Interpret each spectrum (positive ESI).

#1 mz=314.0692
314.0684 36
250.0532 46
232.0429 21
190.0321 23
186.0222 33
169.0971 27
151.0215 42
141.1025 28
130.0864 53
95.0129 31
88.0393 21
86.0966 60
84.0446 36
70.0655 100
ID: Ion C13H16NO6S+, likely [M+H]+ of C13H15NO6S; structure open. RT = 480 s.
Peaks: 70.0655 C4H8N+; 84.0446 C4H6NO+; 86.0966 C5H12N+; 88.0393 C3H6NO2+; 95.0129 C5H3O2+; 130.0864 C6H12NO2+; 151.0215 C8H7OS+; 186.0222 C7H8NO3S+; 190.0321 C10H8NOS+; 232.0429 C12H10NO2S+ loss of CH6O4; 250.0532 C12H12NO3S+ loss of CH2O2 + H2O; 314.0684 C13H16NO6S+ precursor
Possible structures for C13H15NO6S [M+H]+ (probability): NC(CSC1CC(=O)OC1=CC=CC=CC(=O)O)C(=O)O (in silico): 0.08; CC(=O)C#CC(CO)=C1OC(=O)CC1SCC(N)C(=O)O (in silico): 0.03; none of these: 0.89

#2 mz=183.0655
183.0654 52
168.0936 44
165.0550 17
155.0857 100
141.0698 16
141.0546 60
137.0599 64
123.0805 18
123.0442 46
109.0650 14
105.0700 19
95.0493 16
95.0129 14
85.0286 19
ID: Ion C9H11O4+, likely [M+H]+ of C9H10O4; structure open. A better scan would help confirm this. RT = 479 s.
Peaks: 85.0286 C4H5O2+ loss of C5H6O2; 95.0129 C5H3O2+ loss of C4H8O2; 95.0493 C6H7O+ loss of C3H4O3; 105.0700 C8H9+ loss of CH2O4; 109.0650 C7H9O+ loss of C2H2O3; 123.0442 C7H7O2+ loss of C2H4O2; 137.0599 C8H9O2+ loss of CH2O2; 141.0546 C7H9O3+ loss of C2H2O; 165.0550 C9H9O3+ loss of H2O; 183.0654 C9H11O4+ precursor

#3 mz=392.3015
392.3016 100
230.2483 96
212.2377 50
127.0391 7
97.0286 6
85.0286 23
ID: Losses from the precursor: C6H10O5 to 230.2483, C6H12O6 to 212.2377. Tentative formulas, best first: C20H42NO6+, score 0.82. Under C20H42NO6+: main product ions: 230.2483 C14H32NO+, 212.2377 C14H30N+, 127.0391 C6H7O3+, 97.0286 C5H5O2+, 85.0286 C4H5O2+. RT = 494 s

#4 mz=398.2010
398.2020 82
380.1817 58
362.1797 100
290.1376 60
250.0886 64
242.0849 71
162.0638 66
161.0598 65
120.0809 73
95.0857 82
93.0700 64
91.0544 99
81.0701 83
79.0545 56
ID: Losses from the precursor: 2 H2O to 362.1797. By mass alone: 120.0809 C8H10N+, 95.0857 C7H11+, 93.0700 C7H9+, 91.0544 C7H7+, 81.0701 C6H9+, 79.0545 C6H7+. Possible markers: 120.0809 (phenylalanine immonium), 91.0544 (benzyl or tropylium). Tentative formulas, best first: C20H32NO5S+, score 0.08. RT = 507 s

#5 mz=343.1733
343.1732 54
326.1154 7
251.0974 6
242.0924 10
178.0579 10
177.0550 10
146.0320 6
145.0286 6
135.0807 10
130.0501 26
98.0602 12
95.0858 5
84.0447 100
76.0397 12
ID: By mass alone: 135.0807 C9H11O+, 130.0501 C5H8NO3+, 98.0602 C5H8NO+, 84.0447 C4H6NO+, 76.0397 C2H6NO2+. Possible markers: 84.0447 (glutamate or glutamine fragment). RT = 537 s

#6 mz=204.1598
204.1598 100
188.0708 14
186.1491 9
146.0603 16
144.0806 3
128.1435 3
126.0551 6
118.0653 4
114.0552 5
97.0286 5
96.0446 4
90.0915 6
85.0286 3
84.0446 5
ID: Best ion formula, uncertain: C10H22NO3+. The call may need more than this one scan. RT = 456 s

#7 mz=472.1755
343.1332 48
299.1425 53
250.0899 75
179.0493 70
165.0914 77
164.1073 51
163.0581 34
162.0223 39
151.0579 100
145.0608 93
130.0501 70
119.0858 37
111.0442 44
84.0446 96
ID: Losses from the precursor: C5H7NO3 to 343.1332. By mass alone: 164.1073 C10H14NO+, 145.0608 C5H9N2O3+, 130.0501 C5H8NO3+, 119.0858 C9H11+, 111.0442 C6H7O2+, 84.0446 C4H6NO+. Possible markers: 84.0446 (glutamate or glutamine fragment). Tentative formulas, best first: C20H30N3O8S+, score 0.37. RT = 537 s

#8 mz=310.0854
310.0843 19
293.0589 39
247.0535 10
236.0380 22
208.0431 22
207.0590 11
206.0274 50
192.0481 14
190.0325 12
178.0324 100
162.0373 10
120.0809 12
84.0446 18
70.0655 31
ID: Ion C13H16N3O4S+, likely [M+H]+ of C13H15N3O4S; structure open. Class: Carboxylic acids and derivatives. RT = 463 s.
Peaks: 70.0655 C4H8N+; 84.0446 C4H6NO+; 120.0809 C8H10N+; 162.0373 C9H8NS+; 178.0324 C9H8NOS+; 190.0325 C10H8NOS+; 192.0481 C10H10NOS+; 206.0274 C10H8NO2S+; 207.0590 C10H11N2OS+; 208.0431 C10H10NO2S+; 236.0380 C11H10NO3S+ loss of C2H6N2O; 247.0535 C12H11N2O2S+ loss of CH5NO2; 293.0589 C13H13N2O4S+ loss of NH3; 310.0843 C13H16N3O4S+ precursor
Possible structures for C13H15N3O4S [M+H]+ (probability): NC(Cc1cc(O)c2c(c1)SCC=N2)C(=O)NCC(=O)O (in silico): 0.12; CNC(=O)C1=Nc2c(O)cc(CC(N)C(=O)O)cc2SC1 (in silico): 0.05; none of these: 0.83

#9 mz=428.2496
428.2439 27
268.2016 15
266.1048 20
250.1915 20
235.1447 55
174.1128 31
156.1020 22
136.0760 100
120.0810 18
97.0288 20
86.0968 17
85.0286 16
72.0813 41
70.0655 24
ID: By mass alone: 174.1128 C8H16NO3+, 156.1020 C8H14NO2+, 136.0760 C8H10NO+, 120.0810 C8H10N+, 97.0288 C5H5O2+, 86.0968 C5H12N+, 85.0286 C4H5O2+, 72.0813 C4H10N+, 70.0655 C4H8N+. Possible markers: 136.0760 (tyrosine immonium), 120.0810 (phenylalanine immonium), 86.0968 (leucine or isoleucine immonium). RT = 490 s

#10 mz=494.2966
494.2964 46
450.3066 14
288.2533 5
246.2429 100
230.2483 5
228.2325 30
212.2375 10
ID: Losses from the precursor: CO2 to 450.3066. Tentative formulas, best first: C23H44NO10+, score 0.86. Under C23H44NO10+: assigned ions: 450.3066 C22H44NO8+, 288.2533 C16H34NO3+, 246.2429 C14H32NO2+, 230.2483 C14H32NO+, 228.2325 C14H30NO+, 212.2375 C14H30N+. RT = 507 s

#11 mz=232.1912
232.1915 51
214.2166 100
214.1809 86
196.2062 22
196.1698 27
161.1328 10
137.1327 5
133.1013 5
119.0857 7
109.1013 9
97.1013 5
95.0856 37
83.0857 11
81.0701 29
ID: Ion C12H26NO3+, likely [M+H]+ of C12H25NO3; structure open. RT = 468 s.
Peaks: 81.0701 C6H9+; 83.0857 C6H11+; 95.0856 C7H11+; 97.1013 C7H13+; 109.1013 C8H13+; 119.0857 C9H11+; 133.1013 C10H13+ loss of C2H13NO3; 137.1327 C10H17+ loss of C2H9NO3; 161.1328 C12H17+ loss of H9NO3; 196.1698 C12H22NO+ loss of 2 H2O; 214.1809 C12H24NO2+ loss of H2O; 232.1915 C12H26NO3+ precursor

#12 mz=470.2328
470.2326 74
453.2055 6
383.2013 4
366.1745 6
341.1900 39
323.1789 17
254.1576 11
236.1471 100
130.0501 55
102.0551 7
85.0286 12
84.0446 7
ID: Losses from the precursor: C5H7NO3 to 341.1900. Tentative formulas, best first: C22H36N3O6S+, score 0.86. Under C22H36N3O6S+: assigned ions: 453.2055 C22H33N2O6S+, 383.2013 C19H31N2O4S+, 366.1745 C19H28NO4S+, 341.1900 C17H29N2O3S+, 323.1789 C17H27N2O2S+, 254.1576 C14H24NOS+, 236.1471 C14H22NS+, 130.0501 C5H8NO3+, 102.0551 C4H8NO2+, 85.0286 C4H5O2+, 84.0446 C4H6NO+. RT = 500 s

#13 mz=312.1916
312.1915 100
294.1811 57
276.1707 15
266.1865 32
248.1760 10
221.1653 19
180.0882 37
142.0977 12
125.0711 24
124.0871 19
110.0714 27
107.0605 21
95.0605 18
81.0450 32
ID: Ion C15H26N3O4+, likely [M+H]+ of C15H25N3O4; structure open. RT = 455 s.
Peaks: 81.0450 C4H5N2+; 95.0605 C5H7N2+; 107.0605 C6H7N2+; 110.0714 C5H8N3+; 124.0871 C6H10N3+; 125.0711 C6H9N2O+; 142.0977 C6H12N3O+; 221.1653 C13H21N2O+ loss of C2H5NO3; 248.1760 C14H22N3O+ loss of CH2O2 + H2O; 266.1865 C14H24N3O2+ loss of CH2O2; 276.1707 C15H22N3O2+ loss of 2 H2O; 294.1811 C15H24N3O3+ loss of H2O; 312.1915 C15H26N3O4+ precursor
Possible structures for C15H25N3O4 [M+H]+ (probability): O=C(O)CCCCCCCC(=O)NC(CO)Cc1cnc[nH]1 (in silico): 0.22; none of these: 0.78

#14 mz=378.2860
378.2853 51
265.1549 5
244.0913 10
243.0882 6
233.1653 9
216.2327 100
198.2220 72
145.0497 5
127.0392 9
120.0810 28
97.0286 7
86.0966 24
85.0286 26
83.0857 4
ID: Best ion formula, uncertain: C19H40NO6+. RT = 492 s.
Peaks: 83.0857 C6H11+; 85.0286 C4H5O2+; 86.0966 C5H12N+; 97.0286 C5H5O2+; 120.0810 C8H10N+; 127.0392 C6H7O3+; 145.0497 C6H9O4+; 198.2220 C13H28N+; 216.2327 C13H30NO+; 378.2853 C19H40NO6+ precursor

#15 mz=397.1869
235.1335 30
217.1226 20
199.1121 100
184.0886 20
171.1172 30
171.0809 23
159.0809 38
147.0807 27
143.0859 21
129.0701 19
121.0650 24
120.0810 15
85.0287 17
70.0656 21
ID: Losses from the precursor: C6H10O5 to 235.1335, C6H12O6 to 217.1226. By mass alone: 171.1172 C13H15+, 143.0859 C11H11+, 129.0701 C10H9+, 121.0650 C8H9O+, 120.0810 C8H10N+, 85.0287 C4H5O2+, 70.0656 C4H8N+. Possible markers: 120.0810 (phenylalanine immonium), 70.0656 (proline immonium). Tentative formulas, best first: C21H25N4O4+, score 0.26. RT = 486 s

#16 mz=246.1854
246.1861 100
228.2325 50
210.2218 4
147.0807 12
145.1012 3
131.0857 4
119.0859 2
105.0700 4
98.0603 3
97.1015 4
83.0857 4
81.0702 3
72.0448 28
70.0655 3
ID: Best ion formula, uncertain: C16H24NO+. RT = 519 s

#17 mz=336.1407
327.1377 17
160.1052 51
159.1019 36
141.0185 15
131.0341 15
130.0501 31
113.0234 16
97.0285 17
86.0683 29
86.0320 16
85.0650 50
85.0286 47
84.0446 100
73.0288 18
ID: By mass alone: 159.1019 C8H15O3+, 141.0185 C6H5O4+, 131.0341 C5H7O4+, 130.0501 C5H8NO3+, 113.0234 C5H5O3+, 97.0285 C5H5O2+, 85.0650 C5H9O+, 85.0286 C4H5O2+, 84.0446 C4H6NO+, 73.0288 C3H5O2+. Possible markers: 84.0446 (glutamate or glutamine fragment). RT = 534 s

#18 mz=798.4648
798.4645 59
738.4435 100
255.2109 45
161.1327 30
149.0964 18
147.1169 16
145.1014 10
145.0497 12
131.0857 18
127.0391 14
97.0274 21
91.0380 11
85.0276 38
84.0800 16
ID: Ion C41H68NO14+, likely [M+H]+ of C41H67NO14; structure open. RT = 519 s.
Peaks: 84.0800 C5H10N+; 85.0276 C4H5O2+; 127.0391 C6H7O3+; 131.0857 C10H11+; 145.0497 C6H9O4+; 145.1014 C11H13+; 147.1169 C11H15+; 149.0964 C10H13O+; 161.1327 C12H17+; 255.2109 C19H27+; 738.4435 C39H64NO12+ loss of C2H4O2; 798.4645 C41H68NO14+ precursor

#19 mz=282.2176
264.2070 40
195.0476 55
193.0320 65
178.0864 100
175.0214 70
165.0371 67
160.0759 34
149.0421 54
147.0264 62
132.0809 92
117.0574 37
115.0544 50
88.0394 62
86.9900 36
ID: Ion formula C15H28N3O2+; adduct and structure open. A better scan would help confirm this. Much of the strong signal is not assigned to this ion. RT = 510 s

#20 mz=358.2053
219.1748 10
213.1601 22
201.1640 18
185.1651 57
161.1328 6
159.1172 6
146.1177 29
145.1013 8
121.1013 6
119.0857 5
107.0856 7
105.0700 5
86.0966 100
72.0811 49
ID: By mass alone: 161.1328 C12H17+, 159.1172 C12H15+, 146.1177 C7H16NO2+, 145.1013 C11H13+, 121.1013 C9H13+, 119.0857 C9H11+, 107.0856 C8H11+, 105.0700 C8H9+, 86.0966 C5H12N+, 72.0811 C4H10N+. Possible markers: 86.0966 (leucine or isoleucine immonium). RT = 513 s

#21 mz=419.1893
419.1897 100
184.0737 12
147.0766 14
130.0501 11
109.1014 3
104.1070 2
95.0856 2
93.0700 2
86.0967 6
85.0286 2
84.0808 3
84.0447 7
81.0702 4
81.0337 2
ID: By mass alone: 147.0766 C5H11N2O3+, 130.0501 C5H8NO3+, 109.1014 C8H13+, 104.1070 C5H14NO+, 95.0856 C7H11+, 93.0700 C7H9+, 86.0967 C5H12N+, 85.0286 C4H5O2+, 84.0808 C5H10N+, 84.0447 C4H6NO+, 81.0702 C6H9+, 81.0337 C5H5O+. Possible markers: 104.1070 (choline), 84.0808 (lysine or pipecolate immonium), 84.0447 (glutamate or glutamine fragment). RT = 517 s

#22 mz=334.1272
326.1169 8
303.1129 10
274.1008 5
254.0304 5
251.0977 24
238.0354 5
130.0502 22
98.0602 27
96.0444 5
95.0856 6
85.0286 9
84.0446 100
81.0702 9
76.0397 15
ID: By mass alone: 130.0502 C5H8NO3+, 98.0602 C5H8NO+, 95.0856 C7H11+, 85.0286 C4H5O2+, 84.0446 C4H6NO+, 81.0702 C6H9+, 76.0397 C2H6NO2+. Possible markers: 84.0446 (glutamate or glutamine fragment). RT = 536 s

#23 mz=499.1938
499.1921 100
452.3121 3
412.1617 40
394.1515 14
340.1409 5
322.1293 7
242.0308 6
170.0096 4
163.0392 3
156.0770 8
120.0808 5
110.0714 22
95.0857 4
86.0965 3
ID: By mass alone: 156.0770 C6H10N3O2+, 120.0808 C8H10N+, 110.0714 C5H8N3+, 95.0857 C7H11+, 86.0965 C5H12N+. Possible markers: 110.0714 (histidine immonium). RT = 516 s

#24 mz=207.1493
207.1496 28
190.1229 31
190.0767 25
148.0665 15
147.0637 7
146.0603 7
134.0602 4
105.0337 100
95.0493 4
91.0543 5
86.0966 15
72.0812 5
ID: Likely N-(5-aminopentyl)benzamide, NCCCCCNC(=O)c1ccccc1 (C12H18N2O, [M+H]+). Class: Benzene and substituted derivatives. RT = 453 s.
Peaks: 72.0812 C4H10N+ from *CCCCN; 86.0966 C5H12N+ from *CCCCCN; 91.0543 C7H7+; 95.0493 C6H7O+; 105.0337 C7H5O+ benzoyl; 134.0602 C8H8NO+ from *CNC(=O)c1ccccc1; 190.1229 C12H16NO+ loss of NH3; 207.1496 C12H19N2O+ precursor
Possible structures for C12H18N2O [M+H]+ (probability): N-(5-aminopentyl)benzamide, NCCCCCNC(=O)c1ccccc1: 0.77; none of these: 0.23

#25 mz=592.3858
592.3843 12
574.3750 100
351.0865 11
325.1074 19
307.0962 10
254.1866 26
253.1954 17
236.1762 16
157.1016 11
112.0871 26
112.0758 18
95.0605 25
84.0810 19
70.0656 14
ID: Ion C33H54NO8+, likely [M+H]+ of C33H53NO8; structure open. Class: Steroids and steroid derivatives. A better scan would help confirm this. RT = 493 s.
Peaks: 70.0656 C4H8N+; 84.0810 C5H10N+; 112.0758 C6H10NO+; 157.1016 C12H13+; 253.1954 C19H25+; 307.0962 C19H15O4+; 325.1074 C19H17O5+; 574.3750 C33H52NO7+ loss of H2O; 592.3843 C33H54NO8+ precursor
Possible structures for C33H53NO8 [M+H]+ (probability): CC1CNC2C(C)C3C(CC4C5CC=C6CC(OC7OC(CO)C(O)C(O)C7O)CCC6(C)C5CCC43C)OC2(O)C1 (in silico): 0.10; CC1CNC2(OC3CC4C5CC=C6CC(OC7OC(CO)C(O)C(O)C7O)CCC6(C)C5CCC4(C)C3C2C)C(O)C1 (in silico): 0.04; none of these: 0.86

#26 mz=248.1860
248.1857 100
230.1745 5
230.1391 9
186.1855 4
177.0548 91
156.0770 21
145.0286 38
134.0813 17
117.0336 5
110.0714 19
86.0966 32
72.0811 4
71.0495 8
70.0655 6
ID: Ion formula C12H26NO4+; adduct and structure open. This ion alone may not settle the call. RT = 458 s

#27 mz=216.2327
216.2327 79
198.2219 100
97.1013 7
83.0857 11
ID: Tentatively the lipid SPB 13:0;O (C13H29NO, [M+H]+). RT = 511 s.
Peaks: 83.0857 C6H11+; 97.1013 C7H13+; 198.2219 C13H28N+ loss of H2O; 216.2327 C13H30NO+ precursor

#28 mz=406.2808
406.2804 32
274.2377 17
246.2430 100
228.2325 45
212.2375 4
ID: Best ion formula, uncertain: C20H40NO7+. RT = 503 s.
Peaks: 212.2375 C14H30N+; 228.2325 C14H30NO+; 246.2430 C14H32NO2+; 274.2377 C15H32NO3+; 406.2804 C20H40NO7+ precursor

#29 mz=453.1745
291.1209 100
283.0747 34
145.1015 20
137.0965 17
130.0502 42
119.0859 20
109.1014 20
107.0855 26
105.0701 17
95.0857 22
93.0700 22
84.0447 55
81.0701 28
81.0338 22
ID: Losses from the precursor: C6H10O5 to 291.1209. By mass alone: 145.1015 C11H13+, 137.0965 C9H13O+, 130.0502 C5H8NO3+, 119.0859 C9H11+, 109.1014 C8H13+, 107.0855 C8H11+, 105.0701 C8H9+, 95.0857 C7H11+, 93.0700 C7H9+, 84.0447 C4H6NO+, 81.0701 C6H9+, 81.0338 C5H5O+. Possible markers: 84.0447 (glutamate or glutamine fragment). Tentative formulas, best first: C16H30N4O9P+, score 0.25. RT = 544 s

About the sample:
Species: Solanum lycopersicum
Acquired on: Q Exactive
This injection: material: Skin; extract: methanol-water (1:1); method: Scherzo column, positive ESI, Q Exactive
Study: Tomato Endophyte Positive Mode
Accession: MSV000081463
